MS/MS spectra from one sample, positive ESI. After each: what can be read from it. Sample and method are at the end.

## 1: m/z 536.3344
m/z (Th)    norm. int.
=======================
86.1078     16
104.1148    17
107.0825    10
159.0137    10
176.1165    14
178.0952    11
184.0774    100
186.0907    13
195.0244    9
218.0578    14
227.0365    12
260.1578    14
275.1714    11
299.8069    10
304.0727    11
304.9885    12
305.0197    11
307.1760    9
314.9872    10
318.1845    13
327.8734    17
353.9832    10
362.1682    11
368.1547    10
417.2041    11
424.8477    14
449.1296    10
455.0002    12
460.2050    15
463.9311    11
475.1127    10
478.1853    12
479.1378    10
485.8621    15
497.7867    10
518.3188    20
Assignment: Best ion formula, uncertain: C26H51NO8P+. Much of the strong signal is not assigned to this ion. Retention time: 323 s.

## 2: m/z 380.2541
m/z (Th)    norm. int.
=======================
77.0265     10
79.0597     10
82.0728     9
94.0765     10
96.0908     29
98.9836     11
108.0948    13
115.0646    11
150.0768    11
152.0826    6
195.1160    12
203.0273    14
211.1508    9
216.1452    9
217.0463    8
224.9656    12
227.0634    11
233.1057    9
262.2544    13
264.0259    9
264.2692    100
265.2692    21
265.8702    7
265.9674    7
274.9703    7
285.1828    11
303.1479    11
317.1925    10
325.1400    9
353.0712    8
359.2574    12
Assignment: Best ion formula, uncertain: C18H39NO5P+. Much of the strong signal is not assigned to this ion. Retention time: 371 s.

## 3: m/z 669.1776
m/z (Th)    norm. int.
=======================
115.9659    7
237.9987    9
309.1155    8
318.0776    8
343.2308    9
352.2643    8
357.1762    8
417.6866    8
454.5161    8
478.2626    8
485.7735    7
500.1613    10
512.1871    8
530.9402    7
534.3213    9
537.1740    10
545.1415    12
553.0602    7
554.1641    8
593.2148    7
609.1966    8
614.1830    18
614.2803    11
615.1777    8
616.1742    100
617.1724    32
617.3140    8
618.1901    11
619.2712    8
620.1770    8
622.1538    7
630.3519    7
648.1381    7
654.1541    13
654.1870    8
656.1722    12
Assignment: Ranked ion formulas (unconfirmed): C36H28F3N4O4S+ (83% of fragment height). Retention time: 389 s.

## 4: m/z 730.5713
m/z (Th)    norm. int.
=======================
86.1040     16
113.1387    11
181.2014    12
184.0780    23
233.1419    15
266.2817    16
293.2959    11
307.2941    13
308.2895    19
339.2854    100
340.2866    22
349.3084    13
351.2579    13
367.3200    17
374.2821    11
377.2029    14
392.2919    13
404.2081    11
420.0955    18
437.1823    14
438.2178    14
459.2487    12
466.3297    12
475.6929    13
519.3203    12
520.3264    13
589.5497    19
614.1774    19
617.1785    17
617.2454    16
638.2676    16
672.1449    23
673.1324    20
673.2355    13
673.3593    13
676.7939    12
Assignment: Best ion formula, uncertain: C41H81NO7P+. Much of the strong signal is not assigned to this ion. Retention time: 403 s.

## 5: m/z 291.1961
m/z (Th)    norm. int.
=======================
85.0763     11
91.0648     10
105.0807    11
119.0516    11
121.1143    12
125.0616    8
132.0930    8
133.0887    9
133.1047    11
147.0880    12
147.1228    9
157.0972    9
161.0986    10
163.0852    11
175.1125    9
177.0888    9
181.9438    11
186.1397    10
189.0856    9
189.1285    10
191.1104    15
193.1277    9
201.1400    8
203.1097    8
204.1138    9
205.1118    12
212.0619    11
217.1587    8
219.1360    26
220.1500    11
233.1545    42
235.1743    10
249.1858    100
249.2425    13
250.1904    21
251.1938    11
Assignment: The ion is C18H27O3+. A better scan would help confirm this. Retention time: 407 s.

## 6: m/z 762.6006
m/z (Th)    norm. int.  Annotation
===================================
104.1109    6
104.1251    8
133.1117    6
146.9932    5
184.0766    100         C12H10NO+
185.0765    11
210.1443    5
239.2308    6
292.1540    7           C16H22NO4+
301.1271    6
303.0377    5
357.1962    6
363.1871    5
380.1515    6
381.1754    6
391.2737    5
401.2134    7
407.1921    6
413.8294    7
459.0977    6
503.2755    6
533.2394    6
551.3712    5           C28H56O8P+
581.5485    5           C37H73O4+
588.0333    6
616.1703    11
628.1899    5
641.3466    5
647.0478    6
652.2310    5
665.3126    5
687.3398    5
691.4526    6
710.0911    5
727.4486    5
762.6065    13          C42H85NO8P+ (precursor)
Assignment: Likely the lipid PC 34:0 (C42H84NO8P, [M+H]+). Estimated probability 0.74. Retention time: 414 s.

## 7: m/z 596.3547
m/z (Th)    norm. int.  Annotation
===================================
74.0929     6
79.0615     5
87.1066     5
104.1150    6
125.0061    7
125.9410    6
141.0228    5
145.1073    5
155.0087    6
157.0497    4           C7H9O4+
166.0685    5
184.0766    100         C12H10NO+
185.0768    11
210.9343    4
226.1119    5
234.9272    6
242.2870    4
255.1294    4
267.1131    6           C14H20O3P+
267.1631    5
281.1688    5
303.1860    5
304.7768    6
304.8254    5
317.6635    5
329.2102    4           C14H34O6P+
352.1493    7
385.2802    5
411.3012    4           C24H44O3P+
431.7136    5
439.2343    4
498.1372    4
537.3241    7
538.1292    4
583.2458    4
596.3538    13          C28H55NO10P+ (precursor)
Assignment: A weak lead: PC 20:1;O2, C28H54NO10P, [M+H]+. Estimated probability 0.57. Retention time: 422 s.

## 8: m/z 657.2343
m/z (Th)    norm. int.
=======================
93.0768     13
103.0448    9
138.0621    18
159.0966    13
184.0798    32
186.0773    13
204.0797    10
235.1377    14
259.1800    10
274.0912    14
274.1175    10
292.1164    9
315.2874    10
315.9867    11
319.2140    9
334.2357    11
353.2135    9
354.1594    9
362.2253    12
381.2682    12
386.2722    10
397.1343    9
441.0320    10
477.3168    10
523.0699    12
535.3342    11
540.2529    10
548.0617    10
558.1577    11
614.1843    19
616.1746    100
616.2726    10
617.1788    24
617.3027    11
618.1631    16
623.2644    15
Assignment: Best ion formula, uncertain: C25H41N2O18+. A better scan would help confirm this. Much of the strong signal is not assigned to this ion. Retention time: 459 s.

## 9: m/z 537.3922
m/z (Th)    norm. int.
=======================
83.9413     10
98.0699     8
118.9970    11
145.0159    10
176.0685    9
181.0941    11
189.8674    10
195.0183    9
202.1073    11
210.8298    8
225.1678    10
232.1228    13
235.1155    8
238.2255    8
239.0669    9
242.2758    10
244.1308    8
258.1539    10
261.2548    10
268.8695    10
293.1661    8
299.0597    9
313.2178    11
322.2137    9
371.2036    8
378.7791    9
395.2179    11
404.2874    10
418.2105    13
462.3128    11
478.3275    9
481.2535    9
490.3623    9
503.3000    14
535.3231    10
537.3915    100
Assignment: Best ion formula, uncertain: C35H53O4+. A better scan would help confirm this. Retention time: 468 s.

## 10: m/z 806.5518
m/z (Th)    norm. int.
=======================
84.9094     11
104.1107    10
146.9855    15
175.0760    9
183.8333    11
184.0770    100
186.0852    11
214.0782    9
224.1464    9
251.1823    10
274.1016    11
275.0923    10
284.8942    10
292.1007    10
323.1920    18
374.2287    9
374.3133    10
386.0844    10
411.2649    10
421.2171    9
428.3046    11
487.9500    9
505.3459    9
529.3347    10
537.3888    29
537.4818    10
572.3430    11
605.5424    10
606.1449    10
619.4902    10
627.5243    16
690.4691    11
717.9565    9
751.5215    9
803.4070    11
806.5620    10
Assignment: Best ion formula, uncertain: C42H81NO11P+. Retention time: 494 s.

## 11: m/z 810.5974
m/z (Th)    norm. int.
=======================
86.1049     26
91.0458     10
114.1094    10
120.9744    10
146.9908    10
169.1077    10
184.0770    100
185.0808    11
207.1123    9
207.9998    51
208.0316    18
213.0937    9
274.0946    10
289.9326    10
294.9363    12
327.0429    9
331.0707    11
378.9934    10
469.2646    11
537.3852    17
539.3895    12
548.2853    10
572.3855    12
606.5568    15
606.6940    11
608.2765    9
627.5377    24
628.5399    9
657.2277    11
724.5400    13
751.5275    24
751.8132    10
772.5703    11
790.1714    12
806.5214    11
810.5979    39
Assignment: Best ion formula, uncertain: C46H85NO8P+. Retention time: 502 s.

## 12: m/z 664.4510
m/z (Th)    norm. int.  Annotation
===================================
104.1231    13
117.0992    12
157.0923    13
184.0759    100         C12H10NO+
192.8103    10
229.0661    10          C17H9O+
236.7806    11
237.1174    12
255.1282    13
279.2393    13
293.2116    12          C18H29O3+
297.1322    16          C15H21O6+
311.1786    12
331.1576    11
335.1487    11          C18H23O6+
335.2142    10
335.2587    11          C21H35O3+
336.2540    10          C20H34NO3+
336.9780    10
337.1386    11
340.2151    10          C19H33O3P+•
343.2541    11
356.1376    10          C17H25O6P+•
357.2300    10
361.2690    13
364.1841    13
366.8406    11
420.2370    11          C16H39NO9P+
457.2723    11
481.3777    13          C29H54O3P+
575.3095    10
607.0272    13
607.3358    12
608.3552    11
617.1631    13
664.4523    12          C34H67NO9P+ (precursor)
Assignment: Best ion formula, uncertain: C34H67NO9P+. A better scan would help confirm this. Estimated probability 0.69. Retention time: 509 s.

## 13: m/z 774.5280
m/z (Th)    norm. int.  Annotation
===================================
78.0872     10
110.0273    10
112.0190    11
119.0645    11
158.8659    14
184.0764    100         C12H10NO+
185.0766    15
185.1320    8           C14H17+
194.1260    10
195.0053    10          C5H8O6P+
199.1488    8           C15H19+
215.1382    10
249.1826    9
266.2852    9           C18H36N+
315.9370    8
318.1810    9           C15H29NO4P+
326.9059    8
336.3319    8
407.2906    9           C21H44O5P+
409.1714    8
411.3174    8
418.2860    18
504.3130    8
521.3523    8
594.1556    8
618.3973    8
631.4915    9           C39H67O6+
631.5657    14
631.5956    10
653.7589    8
655.4169    8
715.4607    9
727.4635    10
756.5066    17
757.5173    16
774.5323    14          C41H77NO10P+ (precursor)
Assignment: Likely the lipid PS 35:2 (C41H76NO10P, [M+H]+). Estimated probability 0.74. Retention time: 535 s.

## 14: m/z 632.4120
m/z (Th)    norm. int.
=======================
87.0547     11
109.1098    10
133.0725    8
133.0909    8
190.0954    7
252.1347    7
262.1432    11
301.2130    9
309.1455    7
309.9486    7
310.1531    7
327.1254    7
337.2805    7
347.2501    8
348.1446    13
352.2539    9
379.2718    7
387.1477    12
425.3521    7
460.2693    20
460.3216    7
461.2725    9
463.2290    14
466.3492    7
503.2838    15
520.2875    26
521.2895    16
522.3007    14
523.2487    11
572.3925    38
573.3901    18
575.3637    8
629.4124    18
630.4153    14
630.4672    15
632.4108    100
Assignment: Mass differences fit C2H4O2 to 572.3925. By mass alone: 87.0547 C3H7N2O+. Retention time: 543 s.

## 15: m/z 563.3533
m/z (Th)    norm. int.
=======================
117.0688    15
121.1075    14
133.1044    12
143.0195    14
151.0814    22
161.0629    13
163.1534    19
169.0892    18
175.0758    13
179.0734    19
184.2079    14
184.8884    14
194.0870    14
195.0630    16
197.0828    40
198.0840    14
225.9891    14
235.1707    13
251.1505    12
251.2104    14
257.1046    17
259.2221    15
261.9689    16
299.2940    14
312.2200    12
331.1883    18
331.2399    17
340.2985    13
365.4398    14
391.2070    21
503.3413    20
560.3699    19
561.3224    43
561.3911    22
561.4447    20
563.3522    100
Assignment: Best ion formula, uncertain: C30H52NaO8+. A better scan would help confirm this. Much of the strong signal is not assigned to this ion. Retention time: 577 s.

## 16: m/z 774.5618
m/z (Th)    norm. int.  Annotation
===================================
77.9835     10
104.1180    13
123.1252    8
161.1184    9
175.1389    9
184.0760    100         C12H10NO+
186.0855    13
195.0046    10          C5H8O6P+
196.0358    8           C5H11NO5P+
209.1064    10
228.0736    8
242.2866    8
284.8233    8
294.3214    8
301.1641    8           C15H25O6+
320.1443    8
333.2689    11
347.2494    8
368.3143    8           C22H42NO3+
372.2005    9
399.2603    9
400.2054    10
431.2092    8
498.4692    8           C34H60NO+
578.5306    12
617.5316    9
620.3951    8           C31H59NO9P+
631.5559    11
632.5480    13
665.4849    8
756.5505    27          C42H79NO8P+ loss of H2O
757.5610    18          C42H80NO8P+•
760.5681    8
763.5973    10
766.5499    10
772.4871    8
Assignment: C42H81NO9P+; most likely C42H80NO9P as [M+H]+. No structure assigned. Class: Glycerophospholipids. Estimated probability 0.90. Retention time: 579 s.

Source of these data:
Species: Mus musculus
MS platform: maXis
Preparation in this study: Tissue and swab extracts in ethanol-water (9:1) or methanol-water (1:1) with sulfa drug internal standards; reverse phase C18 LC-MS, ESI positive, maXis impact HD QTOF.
Method: extraction methanol-water (1:1); C18 positive ESI
Genotype: germ free
Sex: female
Extract: methanol-water (1:1)
Health: healthy
Dataset: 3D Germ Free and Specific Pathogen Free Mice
Keywords: mouse
